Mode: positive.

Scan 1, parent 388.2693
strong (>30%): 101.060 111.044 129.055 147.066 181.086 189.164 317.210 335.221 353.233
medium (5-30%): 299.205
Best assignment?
Peaks explained: 317.210 C20H29O3+, 111.044 C6H7O2+, 101.060 C5H9O2+. [M+NH4]+ of C20H34O6; best candidate, uncertain: 6-keto-PGF1a, CCCCCC(O)C=CC1C(O)CC(O)C1CC(=O)CCCCC(=O)O. Likely class: Fatty Acyls. (p = 0.60). Eluted at 201 s.
Candidates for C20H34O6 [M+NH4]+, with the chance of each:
6-keto-PGF1a, CCCCCC(O)C=CC1C(O)CC(O)C1CC(=O)CCCCC(=O)O 60%
CCCCCC(O)C=CC1C(O)CC2OC(C(O)CCCC(=O)O)CC21 5%
CCCCCC=CCC(O)C=CC(O)C1CC(O)C(CCCC(=O)O)O1 4%
other 31%

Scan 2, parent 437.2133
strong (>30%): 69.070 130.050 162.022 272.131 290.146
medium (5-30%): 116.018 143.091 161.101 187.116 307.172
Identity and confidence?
By mass alone: 130.050 C5H8NO3+, 69.070 C5H9+. Eluted at 168 s.

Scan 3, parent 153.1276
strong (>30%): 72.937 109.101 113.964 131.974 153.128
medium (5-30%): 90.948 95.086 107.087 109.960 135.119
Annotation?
Fragments: 109.101 C8H13+, 95.086 C7H11+. Composition C10H17O+; not identified further. Much of the strong signal is not assigned to this ion. Eluted at 191 s.

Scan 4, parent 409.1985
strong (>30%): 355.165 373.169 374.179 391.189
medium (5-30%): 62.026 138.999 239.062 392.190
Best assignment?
Mass differences fit H2O to 391.189, 3 H2O to 355.165. Eluted at 205 s.

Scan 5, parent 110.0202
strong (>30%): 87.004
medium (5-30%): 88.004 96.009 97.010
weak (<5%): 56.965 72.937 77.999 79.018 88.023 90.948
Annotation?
Likely magnesium adduct ion: MgC2H4N3O+. This scan alone may not settle the call. (p = 0.89). Eluted at 225 s.

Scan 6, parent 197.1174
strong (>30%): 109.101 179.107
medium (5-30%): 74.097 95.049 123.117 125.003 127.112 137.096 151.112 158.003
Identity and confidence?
Fragment formulas: 179.107 C11H15O2+, 137.096 C9H13O+, 109.101 C8H13+, 95.049 C6H7O+. Best ion formula, uncertain: C11H17O3+. (p = 0.89). Eluted at 162 s.

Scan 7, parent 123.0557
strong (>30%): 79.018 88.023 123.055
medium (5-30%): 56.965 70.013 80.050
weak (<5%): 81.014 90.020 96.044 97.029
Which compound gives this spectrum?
Fragments: 96.044 C5H6NO+, 80.050 C5H6N+, 79.018 C5H3O+. Likely formula C6H6N2O ([M+H]+, ion C6H7N2O+). Eluted at 187 s.

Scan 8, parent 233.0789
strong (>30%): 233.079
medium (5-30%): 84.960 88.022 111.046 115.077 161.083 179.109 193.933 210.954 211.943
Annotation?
Composition C11H14NaO4+; not identified further. Another ion of the same compound would help confirm this. Eluted at 179 s.

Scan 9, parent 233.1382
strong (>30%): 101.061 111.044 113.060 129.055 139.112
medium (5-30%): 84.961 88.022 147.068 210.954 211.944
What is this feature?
Fragments: 139.112 C9H15O+, 129.055 C6H9O3+, 101.061 C5H9O2+. Likely formula C11H20O5 ([M+H]+, ion C11H21O5+). (p = 0.88). Eluted at 171 s.
Candidates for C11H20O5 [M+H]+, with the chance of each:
neopentyl glycol adipate, CC(C)(CO)COC(=O)CCCCC(=O)O 45%
other 55%

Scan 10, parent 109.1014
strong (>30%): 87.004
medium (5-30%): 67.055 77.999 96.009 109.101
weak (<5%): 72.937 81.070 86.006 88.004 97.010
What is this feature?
Composition C8H13+; not identified further. This scan alone may not settle the call. Much of the strong signal is not assigned to this ion. Eluted at 172 s.

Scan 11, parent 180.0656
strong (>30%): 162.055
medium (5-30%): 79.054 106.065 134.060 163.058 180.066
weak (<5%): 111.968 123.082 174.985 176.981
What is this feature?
Peaks explained: 162.055 C9H8NO2+, 134.060 C8H8NO+, 106.065 C7H8N+, 79.054 C6H7+. Likely formula C9H9NO3 ([M+H]+, ion C9H10NO3+). (p = 0.88). Eluted at 183 s.

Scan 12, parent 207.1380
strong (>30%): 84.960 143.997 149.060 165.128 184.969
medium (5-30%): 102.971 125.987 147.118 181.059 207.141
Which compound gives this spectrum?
Best ion formula, uncertain: C13H19O2+. This scan alone may not settle the call. Much of the strong signal is not assigned to this ion. Eluted at 200 s.

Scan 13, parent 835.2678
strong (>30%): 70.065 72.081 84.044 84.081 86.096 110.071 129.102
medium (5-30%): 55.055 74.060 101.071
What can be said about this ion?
By mass alone: 101.071 C4H9N2O+, 86.096 C5H12N+, 84.081 C5H10N+, 84.044 C4H6NO+, 74.060 C3H8NO+, 72.081 C4H10N+, 70.065 C4H8N+, 55.055 C4H7+. Eluted at 172 s.

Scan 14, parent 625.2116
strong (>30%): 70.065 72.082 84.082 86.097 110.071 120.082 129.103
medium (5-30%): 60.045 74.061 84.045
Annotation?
By mass alone: 86.097 C5H12N+, 84.082 C5H10N+, 84.045 C4H6NO+, 74.061 C3H8NO+, 72.082 C4H10N+, 70.065 C4H8N+, 60.045 C2H6NO+. Eluted at 230 s.

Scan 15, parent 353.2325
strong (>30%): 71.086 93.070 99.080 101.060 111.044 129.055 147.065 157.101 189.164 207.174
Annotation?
Fragments: 189.164 C14H21+, 111.044 C6H7O2+, 101.060 C5H9O2+, 93.070 C7H9+. Tentatively PGI2, CCCCCC(O)C=CC1C(O)CC2OC(=CCCCC(=O)O)CC21 or a related isomer (C20H32O5, [M+H]+). (p = 0.52). Eluted at 223 s.
Candidates, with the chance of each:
6-keto-PGF1a, CCCCCC(O)C=CC1C(O)CC(O)C1CC(=O)CCCCC(=O)O as [M+H-H2O]+ 30%
PGI2, CCCCCC(O)C=CC1C(O)CC2OC(=CCCCC(=O)O)CC21 as [M+H]+ 19%
other 51%

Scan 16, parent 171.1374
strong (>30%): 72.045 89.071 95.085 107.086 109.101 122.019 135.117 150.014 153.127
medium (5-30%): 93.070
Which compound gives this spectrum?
Fragment formulas: 153.127 C10H17O+, 135.117 C10H15+, 109.101 C8H13+, 107.086 C8H11+, 95.085 C7H11+, 93.070 C7H9+. Composition C10H19O2+; not identified further. Likely class: Lactones. (p = 1.00). Eluted at 193 s.

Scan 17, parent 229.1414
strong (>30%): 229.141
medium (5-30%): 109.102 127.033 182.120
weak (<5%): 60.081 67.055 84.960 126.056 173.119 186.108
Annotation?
By mass alone: 60.081 C3H10N+. Eluted at 166 s.

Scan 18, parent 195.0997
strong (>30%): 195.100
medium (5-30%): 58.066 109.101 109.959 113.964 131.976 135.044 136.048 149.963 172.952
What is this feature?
By mass alone: 109.101 C8H13+, 58.066 C3H8N+. Eluted at 171 s.

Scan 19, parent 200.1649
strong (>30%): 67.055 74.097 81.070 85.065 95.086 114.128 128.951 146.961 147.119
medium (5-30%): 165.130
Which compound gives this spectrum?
Composition C11H22NO2+; not identified further. This scan alone may not settle the call. (p = 0.90). Eluted at 200 s.
Candidates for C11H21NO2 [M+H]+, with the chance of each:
10-oxoundecanamide, CC(=O)CCCCCCCCC(N)=O 12%
11-oxoundecanamide, NC(=O)CCCCCCCCCC=O 7%
other 81%

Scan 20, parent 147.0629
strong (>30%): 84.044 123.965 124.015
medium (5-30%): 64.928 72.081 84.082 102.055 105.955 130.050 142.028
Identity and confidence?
By mass alone: 102.055 C4H8NO2+. Eluted at 173 s.

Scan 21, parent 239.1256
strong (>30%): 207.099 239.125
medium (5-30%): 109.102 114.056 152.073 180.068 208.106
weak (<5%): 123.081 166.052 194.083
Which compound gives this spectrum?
Fragment formulas: 207.099 C10H16NaO3+, 123.081 C8H11O+, 109.102 C8H13+. Likely formula C11H20O4 ([M+Na]+, ion C11H20NaO4+). (p = 0.87). Eluted at 169 s.

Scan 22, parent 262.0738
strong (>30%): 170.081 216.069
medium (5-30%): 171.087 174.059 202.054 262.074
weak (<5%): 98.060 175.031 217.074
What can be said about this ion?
Peaks explained: 216.069 C9H14NO3S+, 170.081 C8H12NO3+. Best ion formula, uncertain: C10H16NO5S+. Likely class: Carboxylic acids and derivatives. (p = 0.75). Eluted at 165 s.

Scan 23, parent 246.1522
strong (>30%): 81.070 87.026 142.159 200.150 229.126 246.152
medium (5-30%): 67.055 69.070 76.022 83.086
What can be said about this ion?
Likely 2-octyl-1,3-thiazolidine-4-carboxylic acid, CCCCCCCCC1NC(C(=O)O)CS1 (C12H23NO2S, [M+H]+). (p = 0.70). Eluted at 230 s.
Candidates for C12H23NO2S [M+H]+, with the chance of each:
2-octyl-1,3-thiazolidine-4-carboxylic acid, CCCCCCCCC1NC(C(=O)O)CS1 70%
other 30%

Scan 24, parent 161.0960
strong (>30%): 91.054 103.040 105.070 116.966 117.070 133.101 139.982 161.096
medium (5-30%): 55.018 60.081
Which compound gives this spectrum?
Fragment formulas: 133.101 C10H13+, 117.070 C9H9+, 105.070 C8H9+, 91.054 C7H7+, 55.018 C3H3O+. Composition C11H13O+; not identified further. (p = 1.00). Eluted at 214 s.

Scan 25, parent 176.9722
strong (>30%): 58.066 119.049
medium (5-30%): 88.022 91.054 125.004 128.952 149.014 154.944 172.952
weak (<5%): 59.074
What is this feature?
No annotation. Eluted at 165 s.

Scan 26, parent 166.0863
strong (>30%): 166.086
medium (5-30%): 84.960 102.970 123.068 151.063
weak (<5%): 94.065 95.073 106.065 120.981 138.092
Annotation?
Assigned ions: 138.092 C8H12NO+, 106.065 C7H8N+, 94.065 C6H8N+. Likely formula C9H11NO2 ([M+H]+, ion C9H12NO2+). (p = 0.77). Eluted at 211 s.

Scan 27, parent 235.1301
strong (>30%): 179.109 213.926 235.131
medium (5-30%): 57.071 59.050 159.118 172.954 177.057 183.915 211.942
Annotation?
Composition C12H20NaO3+; not identified further. Another ion of the same compound would help confirm this. Eluted at 219 s.

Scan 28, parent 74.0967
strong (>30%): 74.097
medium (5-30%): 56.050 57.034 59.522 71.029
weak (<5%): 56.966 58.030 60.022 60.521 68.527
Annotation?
Best ion formula, uncertain: C4H12N+. Eluted at 193 s.

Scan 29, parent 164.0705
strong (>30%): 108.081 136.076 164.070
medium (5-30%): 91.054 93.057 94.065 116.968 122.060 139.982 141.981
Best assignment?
Fragments: 136.076 C8H10NO+, 108.081 C7H10N+, 94.065 C6H8N+, 91.054 C7H7+. Best ion formula, uncertain: C9H10NO2+. (p = 0.90). Eluted at 194 s.

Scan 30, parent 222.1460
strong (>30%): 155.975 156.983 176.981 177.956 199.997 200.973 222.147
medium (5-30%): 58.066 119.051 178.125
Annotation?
Composition C11H21NNaO2+; not identified further. Another ion of the same compound would help confirm this. Much of the strong signal is not assigned to this ion. Eluted at 196 s.

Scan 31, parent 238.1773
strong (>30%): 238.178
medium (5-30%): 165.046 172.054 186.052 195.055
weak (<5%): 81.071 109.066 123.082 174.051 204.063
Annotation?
Composition C12H25NNaO2+; not identified further. Another ion of the same compound would help confirm this. Eluted at 212 s.

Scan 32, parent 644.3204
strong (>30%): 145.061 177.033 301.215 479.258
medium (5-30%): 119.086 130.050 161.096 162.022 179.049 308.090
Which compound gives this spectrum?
Main product ions: 301.215 C20H29O2+, 145.061 C5H9N2O3+. Likely formula C30H49N3O10S ([M+H]+, ion C30H50N3O10S+). Likely class: Carboxylic acids and derivatives. (p = 0.88). Eluted at 217 s.
Candidates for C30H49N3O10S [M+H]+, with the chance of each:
CCCCCC=CCC(O)C(C=CC(O)CC=CCCCC(=O)O)SCC(NC(=O)CCC(N)C(=O)O)C(=O)NCC(=O)O 42%
hepoxilin A3-C (14R), CCCCCC(O)C(C=CC(O)CC=CCC=CCCCC(=O)O)SCC(NC(=O)CCC(N)C(=O)O)C(=O)NCC(=O)O 4%
S-(Prostaglanding A1)-glutathione, CCCCCC(O)C=CC1C(SCC(NC(=O)CCC(N)C(=O)O)C(=O)NCC(=O)O)CC(=O)C1CCCCCCC(=O)O 4%
11,12-dihydro-(12R)-hydroxyleukotriene C4, CCCCCC=CCC(O)CC=CC=CC(SCC(NC(=O)CCC(N)C(=O)O)C(=O)NCC(=O)O)C(O)CCCC(=O)O 4%
other 46%

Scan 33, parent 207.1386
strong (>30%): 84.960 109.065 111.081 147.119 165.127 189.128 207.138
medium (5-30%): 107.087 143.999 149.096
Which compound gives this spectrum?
Likely formula C13H18O2 ([M+H]+, ion C13H19O2+). (p = 0.89). Eluted at 227 s.

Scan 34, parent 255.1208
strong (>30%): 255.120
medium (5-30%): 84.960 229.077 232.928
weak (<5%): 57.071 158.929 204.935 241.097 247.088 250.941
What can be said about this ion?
Composition C11H20NaO5+; not identified further. Another ion of the same compound would help confirm this. Eluted at 170 s.

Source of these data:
Source: Mus musculus
MS platform: Q-Exactive
Preparation in this study: Small molecules extracted from mouse lung tissue; positive mode LC-MS/MS on a Q-Exactive.
Study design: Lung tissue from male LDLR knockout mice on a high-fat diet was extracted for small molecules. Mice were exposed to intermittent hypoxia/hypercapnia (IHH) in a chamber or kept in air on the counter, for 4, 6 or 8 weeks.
Method: positive mode LC-MS/MS, Q-Exactive
Medium: high-fat diet
Material: lung tissue
Genotype: LDLR knockout
Dataset: Mouse Lung Tissue Extract
